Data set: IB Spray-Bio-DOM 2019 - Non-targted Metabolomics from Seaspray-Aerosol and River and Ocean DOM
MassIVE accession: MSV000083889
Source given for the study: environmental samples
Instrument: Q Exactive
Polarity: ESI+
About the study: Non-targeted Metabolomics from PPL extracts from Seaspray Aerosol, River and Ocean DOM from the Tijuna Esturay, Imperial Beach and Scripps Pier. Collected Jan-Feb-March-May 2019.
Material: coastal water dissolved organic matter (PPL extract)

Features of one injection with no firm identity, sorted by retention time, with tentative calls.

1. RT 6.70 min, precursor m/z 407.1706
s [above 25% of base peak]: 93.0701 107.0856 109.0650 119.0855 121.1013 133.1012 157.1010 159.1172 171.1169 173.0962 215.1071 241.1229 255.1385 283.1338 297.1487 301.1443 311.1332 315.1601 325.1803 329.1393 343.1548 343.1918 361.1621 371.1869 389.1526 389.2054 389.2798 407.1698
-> Tentative composition C21H27O8+. (p = 0.75).
Peaks:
93.0701 C7H9+
107.0856 C8H11+
109.0650 C7H9O+
119.0855 C9H11+
121.1013 C9H13+
133.1012 C10H13+
157.1010 C12H13+
159.1172 C12H15+
171.1169 C13H15+
173.0962 C12H13O+
215.1071 C14H15O2+
241.1229 C16H17O2+
255.1385 C17H19O2+
283.1338 C18H19O3+
297.1487 C19H21O3+
301.1443 C18H21O4+
315.1601 C19H23O4+ (C2H4O4 lost)
329.1393 C19H21O5+ (C2H6O3 lost)
343.1548 C20H23O5+ (CH2O2 + H2O lost)
407.1698 C21H27O8+ (precursor)

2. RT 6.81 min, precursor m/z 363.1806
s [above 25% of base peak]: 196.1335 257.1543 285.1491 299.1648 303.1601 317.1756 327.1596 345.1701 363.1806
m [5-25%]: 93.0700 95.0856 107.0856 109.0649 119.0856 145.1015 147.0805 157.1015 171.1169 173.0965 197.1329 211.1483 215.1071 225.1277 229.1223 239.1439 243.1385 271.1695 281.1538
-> C20H27O6+; most likely C20H26O6 as [M+H]+. No structure assigned. (p = 0.89).
Peaks:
93.0700 C7H9+
95.0856 C7H11+
107.0856 C8H11+
109.0649 C7H9O+
119.0856 C9H11+
145.1015 C11H13+
147.0805 C10H11O+
157.1015 C12H13+
171.1169 C13H15+
173.0965 C12H13O+
197.1329 C15H17+
211.1483 C16H19+
215.1071 C14H15O2+
225.1277 C16H17O+
229.1223 C15H17O2+
239.1439 C17H19O+
243.1385 C16H19O2+
257.1543 C17H21O2+
271.1695 C18H23O2+ (C2H4O4 lost)
281.1538 C19H21O2+ (CH6O4 lost)
285.1491 C18H21O3+ (C2H6O3 lost)
299.1648 C19H23O3+ (CH2O2 + H2O lost)
303.1601 C18H23O4+ (C2H4O2 lost)
317.1756 C19H25O4+ (CH2O2 lost)
327.1596 C20H23O4+ (2 H2O lost)
345.1701 C20H25O5+ (H2O lost)
363.1806 C20H27O6+ (precursor)

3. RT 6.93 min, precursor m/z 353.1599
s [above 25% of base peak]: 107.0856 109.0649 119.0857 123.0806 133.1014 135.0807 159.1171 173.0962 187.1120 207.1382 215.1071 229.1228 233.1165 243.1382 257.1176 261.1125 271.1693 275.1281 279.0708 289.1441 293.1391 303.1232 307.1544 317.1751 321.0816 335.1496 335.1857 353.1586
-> C18H25O7+; most likely C18H24O7 as [M+H]+. No structure assigned. (p = 0.86).
Peaks:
107.0856 C8H11+
109.0649 C7H9O+
119.0857 C9H11+
123.0806 C8H11O+
133.1014 C10H13+
135.0807 C9H11O+
159.1171 C12H15+
173.0962 C12H13O+
187.1120 C13H15O+
207.1382 C13H19O2+
215.1071 C14H15O2+
229.1228 C15H17O2+
243.1382 C16H19O2+
257.1176 C16H17O3+ (C2H8O4 lost)
261.1125 C15H17O4+ (C3H8O3 lost)
275.1281 C16H19O4+ (C2H6O3 lost)
289.1441 C17H21O4+ (CH2O2 + H2O lost)
293.1391 C16H21O5+ (C2H4O2 lost)
303.1232 C17H19O5+ (CH6O2 lost)
307.1544 C17H23O5+ (CH2O2 lost)
335.1496 C18H23O6+ (H2O lost)
353.1586 C18H25O7+ (precursor)
